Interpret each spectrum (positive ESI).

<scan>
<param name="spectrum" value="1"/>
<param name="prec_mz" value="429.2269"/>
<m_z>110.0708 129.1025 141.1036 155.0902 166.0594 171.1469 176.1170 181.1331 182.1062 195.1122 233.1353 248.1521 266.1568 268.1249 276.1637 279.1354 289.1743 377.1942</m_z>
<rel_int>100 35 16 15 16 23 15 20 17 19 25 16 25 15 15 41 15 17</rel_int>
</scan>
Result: Small ions: 129.1025 C6H13N2O+. Retention time: 137 s.

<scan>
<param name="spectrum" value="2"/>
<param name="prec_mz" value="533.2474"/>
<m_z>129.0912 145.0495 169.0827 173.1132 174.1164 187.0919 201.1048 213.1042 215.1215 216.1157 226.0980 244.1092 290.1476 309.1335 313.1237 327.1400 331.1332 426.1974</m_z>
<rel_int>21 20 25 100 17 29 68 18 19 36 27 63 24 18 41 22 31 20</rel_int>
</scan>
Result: Small ions: 129.0912 C7H13O2+. Retention time: 143 s.

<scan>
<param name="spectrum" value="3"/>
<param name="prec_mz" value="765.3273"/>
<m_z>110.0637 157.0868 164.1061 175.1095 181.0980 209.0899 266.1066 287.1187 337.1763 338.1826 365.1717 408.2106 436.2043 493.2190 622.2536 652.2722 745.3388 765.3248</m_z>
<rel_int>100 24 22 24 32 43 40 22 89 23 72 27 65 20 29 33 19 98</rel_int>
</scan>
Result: Unknown. Retention time: 145 s.

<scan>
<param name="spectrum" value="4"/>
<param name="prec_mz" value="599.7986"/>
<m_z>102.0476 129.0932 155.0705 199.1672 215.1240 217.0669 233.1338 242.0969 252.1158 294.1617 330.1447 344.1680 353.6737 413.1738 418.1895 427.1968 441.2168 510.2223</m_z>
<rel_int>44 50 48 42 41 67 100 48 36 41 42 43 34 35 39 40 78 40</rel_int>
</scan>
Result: Small ions: 155.0705 C8H11O3+. Retention time: 157 s.

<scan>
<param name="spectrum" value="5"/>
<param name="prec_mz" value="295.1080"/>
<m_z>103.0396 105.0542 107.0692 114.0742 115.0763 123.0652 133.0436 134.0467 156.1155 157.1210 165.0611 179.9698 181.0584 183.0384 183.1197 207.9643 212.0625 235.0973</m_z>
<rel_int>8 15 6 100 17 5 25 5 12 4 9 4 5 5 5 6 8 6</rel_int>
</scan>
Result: Small ions: 107.0692 C4H11O3+, 105.0542 C4H9O3+. Retention time: 180 s.

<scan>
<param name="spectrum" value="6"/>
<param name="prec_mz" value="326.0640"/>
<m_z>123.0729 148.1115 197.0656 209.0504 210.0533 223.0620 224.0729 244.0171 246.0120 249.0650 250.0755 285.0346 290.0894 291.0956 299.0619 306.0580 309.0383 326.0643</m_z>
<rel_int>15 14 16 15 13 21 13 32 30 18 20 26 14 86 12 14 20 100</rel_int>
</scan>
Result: Neutral losses: NH3 to 309.0383, HF to 306.0580. Retention time: 183 s.

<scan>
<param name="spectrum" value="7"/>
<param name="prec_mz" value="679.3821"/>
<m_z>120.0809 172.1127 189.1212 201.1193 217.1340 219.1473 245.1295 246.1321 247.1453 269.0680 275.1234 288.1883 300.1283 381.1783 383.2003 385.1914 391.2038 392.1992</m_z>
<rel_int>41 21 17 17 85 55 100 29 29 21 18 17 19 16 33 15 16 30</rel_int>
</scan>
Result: Small ions: 172.1127 C12H14N+, 120.0809 C8H10N+. Retention time: 184 s.

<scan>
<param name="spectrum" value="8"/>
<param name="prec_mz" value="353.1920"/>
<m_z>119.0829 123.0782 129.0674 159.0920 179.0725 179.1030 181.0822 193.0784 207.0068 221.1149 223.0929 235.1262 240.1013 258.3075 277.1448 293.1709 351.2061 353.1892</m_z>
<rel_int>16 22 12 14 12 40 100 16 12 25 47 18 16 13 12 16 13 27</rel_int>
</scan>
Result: Neutral losses: C2H4O2 to 293.1709. Retention time: 190 s.

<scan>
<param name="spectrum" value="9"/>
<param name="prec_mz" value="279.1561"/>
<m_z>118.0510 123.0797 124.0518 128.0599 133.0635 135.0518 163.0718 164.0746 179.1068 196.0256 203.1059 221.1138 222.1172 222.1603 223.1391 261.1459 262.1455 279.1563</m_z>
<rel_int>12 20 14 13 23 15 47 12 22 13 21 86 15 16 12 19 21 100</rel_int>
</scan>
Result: Neutral losses: H2O to 261.1459. Ranked ion formulas (unconfirmed): C14H24NaO4+ (62% of fragment height). Retention time: 194 s.

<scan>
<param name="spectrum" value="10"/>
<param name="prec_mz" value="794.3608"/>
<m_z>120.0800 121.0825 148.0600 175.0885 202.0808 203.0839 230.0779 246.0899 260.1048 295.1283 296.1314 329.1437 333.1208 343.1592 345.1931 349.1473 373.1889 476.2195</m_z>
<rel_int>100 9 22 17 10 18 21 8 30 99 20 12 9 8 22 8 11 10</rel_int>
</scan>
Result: Small ions: 120.0800 C8H10N+. Retention time: 198 s.

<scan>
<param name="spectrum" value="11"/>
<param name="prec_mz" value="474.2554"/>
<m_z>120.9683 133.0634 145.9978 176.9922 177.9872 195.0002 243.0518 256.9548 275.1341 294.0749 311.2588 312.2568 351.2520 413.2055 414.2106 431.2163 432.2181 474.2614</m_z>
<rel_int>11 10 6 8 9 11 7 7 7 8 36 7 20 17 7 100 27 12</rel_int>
<assignment>"C2H2O4P+" "C9H9O+" "C2H6NNaO3P+" "C3H7NaO5P+" "C2H6NNaO5P+" "" "" "" "" "" "C19H35O3+" "" "" "C19H35NaO6P+ (C2H7NO lost)" "" "C19H37NaO7P+ (C2H5N lost)" "" "precursor"</assignment>
</scan>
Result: Likely the lipid LPE 16:1 (C21H42NO7P, [M+Na]+). Estimated probability 0.74. Retention time: 315 s.

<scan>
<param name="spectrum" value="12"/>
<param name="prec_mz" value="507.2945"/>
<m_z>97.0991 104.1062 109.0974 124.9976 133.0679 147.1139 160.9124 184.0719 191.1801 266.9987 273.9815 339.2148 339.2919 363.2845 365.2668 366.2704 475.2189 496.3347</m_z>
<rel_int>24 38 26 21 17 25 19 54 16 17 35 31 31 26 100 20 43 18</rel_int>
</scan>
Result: Small ions: 104.1062 C5H14NO+. Retention time: 358 s.

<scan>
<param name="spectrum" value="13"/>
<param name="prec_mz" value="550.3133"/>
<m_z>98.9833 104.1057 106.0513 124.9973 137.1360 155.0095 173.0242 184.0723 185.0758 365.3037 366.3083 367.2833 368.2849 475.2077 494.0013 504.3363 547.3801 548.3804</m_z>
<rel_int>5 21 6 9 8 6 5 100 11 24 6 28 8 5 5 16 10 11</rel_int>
<assignment>"H4O4P+" "C5H14NO+" "" "" "" "C3H8O5P+" "" "C5H15NO4P+" "" "C23H41O3+" "" "C22H39O4+" "" "" "" "" "" ""</assignment>
</scan>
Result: Likely formula C26H48NO9P ([M+H]+, ion C26H49NO9P+). Likely class: Glycerophospholipids. Estimated probability 0.74. Retention time: 378 s.

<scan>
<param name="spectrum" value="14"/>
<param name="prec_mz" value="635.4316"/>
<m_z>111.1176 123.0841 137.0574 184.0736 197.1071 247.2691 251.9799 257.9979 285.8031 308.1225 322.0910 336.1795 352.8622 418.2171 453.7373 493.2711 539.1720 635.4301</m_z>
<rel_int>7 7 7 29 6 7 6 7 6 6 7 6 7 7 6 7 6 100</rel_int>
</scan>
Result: Small ions: 111.1176 C8H15+. Retention time: 379 s.

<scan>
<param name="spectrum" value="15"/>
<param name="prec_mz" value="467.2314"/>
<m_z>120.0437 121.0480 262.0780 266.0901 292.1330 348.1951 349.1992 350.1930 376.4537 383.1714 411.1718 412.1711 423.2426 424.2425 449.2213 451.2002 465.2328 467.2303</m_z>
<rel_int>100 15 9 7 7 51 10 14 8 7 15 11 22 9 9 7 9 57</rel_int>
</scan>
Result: Neutral losses: CO2 to 423.2426. Retention time: 488 s.

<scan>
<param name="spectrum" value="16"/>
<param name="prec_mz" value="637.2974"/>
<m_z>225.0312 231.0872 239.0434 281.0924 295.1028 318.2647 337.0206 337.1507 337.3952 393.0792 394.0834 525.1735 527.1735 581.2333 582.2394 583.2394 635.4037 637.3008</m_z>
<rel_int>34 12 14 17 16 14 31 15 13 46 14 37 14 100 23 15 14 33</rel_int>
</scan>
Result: Neutral losses: C4H8 to 581.2333. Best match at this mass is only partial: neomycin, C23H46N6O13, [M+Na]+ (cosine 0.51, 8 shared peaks). Retention time: 588 s.

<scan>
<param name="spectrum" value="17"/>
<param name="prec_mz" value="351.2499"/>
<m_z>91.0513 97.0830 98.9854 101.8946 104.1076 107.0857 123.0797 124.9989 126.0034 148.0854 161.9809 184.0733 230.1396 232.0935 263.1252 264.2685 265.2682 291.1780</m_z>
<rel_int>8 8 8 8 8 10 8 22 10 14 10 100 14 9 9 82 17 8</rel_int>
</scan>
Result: Small ions: 107.0857 C8H11+, 104.1076 C5H14NO+. Retention time: 644 s.

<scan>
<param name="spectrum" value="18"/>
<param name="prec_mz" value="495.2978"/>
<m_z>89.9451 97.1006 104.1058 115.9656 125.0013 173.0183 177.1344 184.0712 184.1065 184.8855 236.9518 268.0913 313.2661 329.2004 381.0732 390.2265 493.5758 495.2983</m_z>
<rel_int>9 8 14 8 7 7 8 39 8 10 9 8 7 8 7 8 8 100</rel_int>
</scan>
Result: Small ions: 104.1058 C5H14NO+, 97.1006 C7H13+. Retention time: 682 s.

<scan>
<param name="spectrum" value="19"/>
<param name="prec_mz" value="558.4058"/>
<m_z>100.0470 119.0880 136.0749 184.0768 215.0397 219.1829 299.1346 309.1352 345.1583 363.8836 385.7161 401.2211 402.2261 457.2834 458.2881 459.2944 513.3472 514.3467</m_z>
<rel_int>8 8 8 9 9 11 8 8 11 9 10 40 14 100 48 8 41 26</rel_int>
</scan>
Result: Neutral losses: C2H7N to 513.3472. Retention time: 721 s.

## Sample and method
Source: Homo sapiens
Instrument: maXis
Method: organic extract, maXis
Material: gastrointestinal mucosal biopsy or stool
Title: Human dataset
Tags: Human, Gastrointestinal tract
